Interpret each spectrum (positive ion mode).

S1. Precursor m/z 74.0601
strong (>30%): 56.0498 [C3H6N+ (H2O lost)]
medium (5-30%): 74.0602 [C3H8NO+ precursor]
ID: Ion C3H8NO+, likely [M+H]+ of C3H7NO; structure open. This scan alone may not settle the call. (p = 0.85). RT 116 s.
Chance of each structure for C3H7NO [M+H]+: Aminoacetone, CC(=O)CN: 0.46; something else: 0.54

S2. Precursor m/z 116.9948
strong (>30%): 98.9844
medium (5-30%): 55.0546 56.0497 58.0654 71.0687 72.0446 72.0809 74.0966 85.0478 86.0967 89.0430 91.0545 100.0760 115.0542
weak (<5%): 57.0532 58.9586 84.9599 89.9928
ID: Losses from the precursor: H2O to 98.9844. RT 118 s.

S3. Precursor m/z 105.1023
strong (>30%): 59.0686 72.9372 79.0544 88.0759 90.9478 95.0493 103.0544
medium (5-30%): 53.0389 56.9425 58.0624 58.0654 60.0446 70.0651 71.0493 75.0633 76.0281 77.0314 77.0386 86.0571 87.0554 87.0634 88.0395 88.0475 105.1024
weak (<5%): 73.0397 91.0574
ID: Ion C4H13N2O+, likely [M+H]+ of C4H12N2O; structure open. RT 114 s.

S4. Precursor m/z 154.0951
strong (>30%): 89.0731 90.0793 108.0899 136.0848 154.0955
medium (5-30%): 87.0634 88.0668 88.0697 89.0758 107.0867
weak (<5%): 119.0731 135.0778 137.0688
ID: Losses from the precursor: H2O to 136.0848, CH2O2 to 108.0899, CH2O2 + H2O to 90.0793. RT 117 s.

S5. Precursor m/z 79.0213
strong (>30%): 63.9979 79.0212 [C2H7OS+ precursor]
medium (5-30%): 61.0108 [C2H5S+ (H2O lost)] 62.0187
weak (<5%): 62.9901
ID: Best structure, with high confidence: Dimethyl sulfoxide, C[S+](C)[O-] (C2H6OS, [M+H]+). (p = 0.90). RT 111 s.
Chance of each structure for C2H6OS [M+H]+: Dimethyl sulfoxide, C[S+](C)[O-]: 0.90; something else: 0.10

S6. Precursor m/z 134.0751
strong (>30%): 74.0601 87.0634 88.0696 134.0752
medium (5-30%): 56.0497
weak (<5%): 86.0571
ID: Losses from the precursor: CH2O2 to 88.0696. Fragments with one fitting formula: 56.0497 C3H6N+. RT 116 s.

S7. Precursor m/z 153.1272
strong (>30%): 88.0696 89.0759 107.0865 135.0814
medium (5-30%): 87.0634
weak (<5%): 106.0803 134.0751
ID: Ion formula probably C10H17O+. Another ion of the same compound would help confirm this. Much of the strong signal is not assigned to this ion. RT 115 s.

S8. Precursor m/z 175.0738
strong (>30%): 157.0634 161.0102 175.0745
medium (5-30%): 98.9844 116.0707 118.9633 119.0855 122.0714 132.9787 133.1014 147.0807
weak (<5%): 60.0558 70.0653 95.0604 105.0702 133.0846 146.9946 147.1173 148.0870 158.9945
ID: Losses from the precursor: H2O to 157.0634. Fragments with one fitting formula: 122.0714 C6H8N3+, 119.0855 C9H11+. RT 113 s.

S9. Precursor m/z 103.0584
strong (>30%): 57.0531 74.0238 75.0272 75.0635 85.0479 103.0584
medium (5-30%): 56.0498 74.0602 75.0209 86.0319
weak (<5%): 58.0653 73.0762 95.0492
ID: Composition C4H8NO2+; not identified further. What was isolated is the M+1 isotope of that ion. RT 117 s.

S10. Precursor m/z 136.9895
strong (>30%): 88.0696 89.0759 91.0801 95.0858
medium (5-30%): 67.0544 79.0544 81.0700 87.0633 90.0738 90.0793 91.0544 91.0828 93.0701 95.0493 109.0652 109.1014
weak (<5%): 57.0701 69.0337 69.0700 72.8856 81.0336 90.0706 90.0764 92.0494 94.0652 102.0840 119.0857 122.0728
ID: Unassigned. RT 112 s.

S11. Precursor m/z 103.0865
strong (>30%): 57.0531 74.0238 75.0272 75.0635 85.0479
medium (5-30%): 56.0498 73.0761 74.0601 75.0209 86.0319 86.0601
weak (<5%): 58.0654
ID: Composition C4H11N2O+; not identified further. Another ion of the same compound would help confirm this. Much of the strong signal is not assigned to this ion. RT 112 s.

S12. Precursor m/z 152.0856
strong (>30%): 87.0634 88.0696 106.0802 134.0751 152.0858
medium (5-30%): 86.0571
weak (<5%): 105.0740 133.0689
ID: Losses from the precursor: H2O to 134.0751, CH2O2 to 106.0802, CH2O2 + H2O to 88.0696. RT 114 s.

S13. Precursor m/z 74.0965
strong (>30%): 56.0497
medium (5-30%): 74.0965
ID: Composition C4H12N+; not identified further. This scan alone may not settle the call. Much of the strong signal is not assigned to this ion. RT 114 s.

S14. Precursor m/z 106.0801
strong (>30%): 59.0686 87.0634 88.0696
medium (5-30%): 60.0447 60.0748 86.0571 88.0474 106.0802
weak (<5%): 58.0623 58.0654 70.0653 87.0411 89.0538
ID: Losses from the precursor: H2O to 88.0696, CH2O2 to 60.0748. RT 116 s.

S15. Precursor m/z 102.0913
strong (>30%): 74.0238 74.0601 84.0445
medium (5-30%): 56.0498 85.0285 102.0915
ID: Composition C5H12NO+; not identified further. Much of the strong signal is not assigned to this ion. RT 118 s.

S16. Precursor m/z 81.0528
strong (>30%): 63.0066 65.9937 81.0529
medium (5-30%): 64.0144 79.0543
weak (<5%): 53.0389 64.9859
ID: Ion formula probably C5H6N+. What was isolated is the M+1 isotope of that ion. RT 118 s.

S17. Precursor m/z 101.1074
strong (>30%): 101.1075 [C5H13N2+ precursor]
medium (5-30%): 98.9844
weak (<5%): 55.0546 [C4H7+ (CH6N2 lost)] 56.0498 [C3H6N+ (C2H7N lost)] 57.0576 58.0289 58.0654 [C3H8N+ (C2H5N lost)] 59.0494 60.0810 [C3H10N+ (C2H3N lost)] 74.0239 86.0840
ID: Composition C5H13N2+; not identified further. (p = 0.99). RT 118 s.

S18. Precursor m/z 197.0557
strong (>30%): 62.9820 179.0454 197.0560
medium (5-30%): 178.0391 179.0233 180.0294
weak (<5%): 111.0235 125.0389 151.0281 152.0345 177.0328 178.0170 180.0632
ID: Losses from the precursor: NH3 to 180.0294, H2O to 179.0454. RT 112 s.

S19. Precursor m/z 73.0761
strong (>30%): 56.0498 [C3H6N+ (NH3 lost)] 73.0761 [C3H9N2+ precursor]
medium (5-30%): 55.0545
ID: Ion C3H9N2+, likely [M+H]+ of C3H8N2; structure open. This scan alone may not settle the call. (p = 0.86). RT 113 s.

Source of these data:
Mass spectrometer: Q Exactive HF
Preparation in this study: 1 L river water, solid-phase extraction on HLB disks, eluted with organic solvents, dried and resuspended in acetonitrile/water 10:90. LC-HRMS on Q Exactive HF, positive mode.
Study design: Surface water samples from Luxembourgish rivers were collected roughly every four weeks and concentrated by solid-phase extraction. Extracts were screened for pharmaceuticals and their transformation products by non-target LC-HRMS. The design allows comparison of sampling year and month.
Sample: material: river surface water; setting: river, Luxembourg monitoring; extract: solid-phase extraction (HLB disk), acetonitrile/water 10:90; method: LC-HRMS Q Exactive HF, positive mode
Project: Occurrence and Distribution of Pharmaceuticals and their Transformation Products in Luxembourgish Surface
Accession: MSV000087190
